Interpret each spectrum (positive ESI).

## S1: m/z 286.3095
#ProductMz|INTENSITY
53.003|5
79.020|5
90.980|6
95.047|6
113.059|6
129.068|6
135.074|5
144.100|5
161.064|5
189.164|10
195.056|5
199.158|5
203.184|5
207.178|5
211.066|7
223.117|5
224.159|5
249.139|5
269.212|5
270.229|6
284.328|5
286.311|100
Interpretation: Best ion formula, uncertain: C18H40NO+. A better scan would help confirm this. RT 387 s.

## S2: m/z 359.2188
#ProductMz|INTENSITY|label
97.072|1|
150.062|2|
151.072|2|C7H12NaO2+
181.088|1|
190.107|1|
192.076|2|
192.116|4|
205.116|2|
213.126|2|C13H18NaO+ (C7H14O3 lost)
217.118|1|
227.136|2|
231.135|30|C13H20NaO2+ (C7H12O2 lost)
232.141|5|
271.166|3|
272.175|40|
273.175|4|
289.175|3|C16H26NaO3+ (C4H6O lost)
301.142|2|
305.162|2|
341.208|2|C20H30NaO3+ (H2O lost)
357.200|2|
359.220|100|C20H32NaO4+ precursor
Interpretation: Best ion formula, uncertain: C20H32NaO4+. A better scan would help confirm this. RT 398 s.

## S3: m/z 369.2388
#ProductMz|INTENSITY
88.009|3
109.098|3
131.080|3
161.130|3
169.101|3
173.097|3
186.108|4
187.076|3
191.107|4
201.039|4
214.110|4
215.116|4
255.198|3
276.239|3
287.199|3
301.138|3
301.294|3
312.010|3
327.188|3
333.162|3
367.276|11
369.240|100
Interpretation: Best ion formula, uncertain: C22H34NaO3+. Another ion of the same compound would help confirm this. RT 425 s.

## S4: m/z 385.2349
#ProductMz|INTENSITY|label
177.089|8|
178.094|5|
181.081|5|
205.117|5|
217.121|12|
218.126|5|
221.113|5|C11H18NaO3+ (C11H16O lost)
257.152|40|
258.153|8|
261.144|6|C14H22NaO3+ (C8H12O lost)
267.164|5|
268.168|5|
297.182|7|
298.190|100|
299.195|25|
300.192|5|
309.199|7|
315.194|11|
339.191|29|C20H28NaO3+ (C2H6O lost)
340.195|10|
367.225|11|C22H32NaO3+ (H2O lost)
385.236|59|C22H34NaO4+ precursor
Interpretation: Best ion formula, uncertain: C22H34NaO4+. A better scan would help confirm this. RT 430 s.

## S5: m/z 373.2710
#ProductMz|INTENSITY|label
121.101|10|C9H13+
131.092|9|
145.101|11|C11H13+
157.102|6|C12H13+
159.076|7|
159.117|7|C12H15+
162.132|7|
169.111|6|
173.128|11|
175.151|5|
177.100|5|
189.130|8|
199.148|6|C15H19+ (C9H18O3 lost)
207.086|6|
207.129|5|
226.145|5|
245.169|6|
252.186|5|
307.227|10|C19H31O3+ (C5H6 lost)
309.223|9|C22H29O+ (C2H8O2 lost)
327.229|12|C22H31O2+ (C2H6O lost)
373.272|100|C24H37O3+ precursor
Interpretation: Best ion formula, uncertain: C24H37O3+. RT 487 s.

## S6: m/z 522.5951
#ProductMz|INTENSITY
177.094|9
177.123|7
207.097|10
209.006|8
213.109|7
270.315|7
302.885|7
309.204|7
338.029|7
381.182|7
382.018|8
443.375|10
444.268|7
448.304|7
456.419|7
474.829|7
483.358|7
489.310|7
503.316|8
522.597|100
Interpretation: Best ion formula, uncertain: C36H76N+. A better scan would help confirm this. RT 538 s.

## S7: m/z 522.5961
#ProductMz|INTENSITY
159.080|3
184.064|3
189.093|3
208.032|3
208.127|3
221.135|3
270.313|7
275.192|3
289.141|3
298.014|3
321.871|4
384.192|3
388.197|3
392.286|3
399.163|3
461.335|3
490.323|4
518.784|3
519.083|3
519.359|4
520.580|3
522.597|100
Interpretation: Best ion formula, uncertain: C36H76N+. RT 568 s.

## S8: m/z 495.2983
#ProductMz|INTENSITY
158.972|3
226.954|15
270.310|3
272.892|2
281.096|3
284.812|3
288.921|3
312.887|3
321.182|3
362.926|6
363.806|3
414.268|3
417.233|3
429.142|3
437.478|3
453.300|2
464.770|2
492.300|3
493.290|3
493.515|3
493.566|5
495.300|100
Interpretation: Best ion formula, uncertain: C29H45NaO3P+. Another ion of the same compound would help confirm this. RT 600 s.

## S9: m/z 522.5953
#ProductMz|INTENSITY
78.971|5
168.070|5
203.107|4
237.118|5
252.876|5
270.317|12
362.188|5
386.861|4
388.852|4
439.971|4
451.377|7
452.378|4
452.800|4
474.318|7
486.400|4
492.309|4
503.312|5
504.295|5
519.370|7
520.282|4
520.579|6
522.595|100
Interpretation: Best ion formula, uncertain: C36H76N+. A better scan would help confirm this. RT 601 s.

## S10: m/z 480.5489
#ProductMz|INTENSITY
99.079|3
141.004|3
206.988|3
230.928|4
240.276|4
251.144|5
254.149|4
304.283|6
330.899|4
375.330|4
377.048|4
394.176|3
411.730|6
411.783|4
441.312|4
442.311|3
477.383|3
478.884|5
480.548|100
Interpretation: Best ion formula, uncertain: C33H70N+. A better scan would help confirm this. RT 611 s.

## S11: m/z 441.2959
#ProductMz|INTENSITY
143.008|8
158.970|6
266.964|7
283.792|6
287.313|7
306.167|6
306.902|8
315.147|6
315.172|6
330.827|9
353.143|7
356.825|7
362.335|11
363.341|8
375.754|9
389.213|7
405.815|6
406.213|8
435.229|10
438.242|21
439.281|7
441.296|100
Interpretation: Best ion formula, uncertain: C26H42NaO4+. A better scan would help confirm this. RT 625 s.

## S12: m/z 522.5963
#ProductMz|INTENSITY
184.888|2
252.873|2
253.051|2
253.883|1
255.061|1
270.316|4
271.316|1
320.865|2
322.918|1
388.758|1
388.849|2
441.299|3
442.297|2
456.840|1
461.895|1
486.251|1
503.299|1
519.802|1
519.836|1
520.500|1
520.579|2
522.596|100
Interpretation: Best ion formula, uncertain: C36H76N+. RT 631 s.

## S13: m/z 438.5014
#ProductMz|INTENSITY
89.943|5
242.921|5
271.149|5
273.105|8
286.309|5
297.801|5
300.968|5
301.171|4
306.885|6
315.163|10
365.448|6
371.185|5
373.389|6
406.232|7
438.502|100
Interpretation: Best ion formula, uncertain: C30H64N+. A better scan would help confirm this. RT 634 s.

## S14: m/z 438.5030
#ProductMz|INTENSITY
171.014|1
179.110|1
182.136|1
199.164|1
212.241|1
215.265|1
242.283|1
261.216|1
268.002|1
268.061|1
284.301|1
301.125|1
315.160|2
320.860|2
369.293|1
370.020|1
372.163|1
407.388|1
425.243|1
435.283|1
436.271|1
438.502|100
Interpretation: Best ion formula, uncertain: C30H64N+. A better scan would help confirm this. RT 639 s.

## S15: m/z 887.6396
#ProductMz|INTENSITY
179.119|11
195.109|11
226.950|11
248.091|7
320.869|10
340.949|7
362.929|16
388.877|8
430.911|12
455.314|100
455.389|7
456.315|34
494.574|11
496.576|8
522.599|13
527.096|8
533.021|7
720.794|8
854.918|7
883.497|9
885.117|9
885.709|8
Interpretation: Best ion formula, uncertain: C54H88NaO8+. A better scan would help confirm this. RT 654 s.

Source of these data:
Species: Cyanobacteria
Mass spectrometer: maXis
Preparation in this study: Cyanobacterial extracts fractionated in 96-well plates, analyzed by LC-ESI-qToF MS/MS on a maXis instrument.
Method: LC-ESI-qToF MS/MS, maXis
Dataset: Cyanobacteria
MassIVE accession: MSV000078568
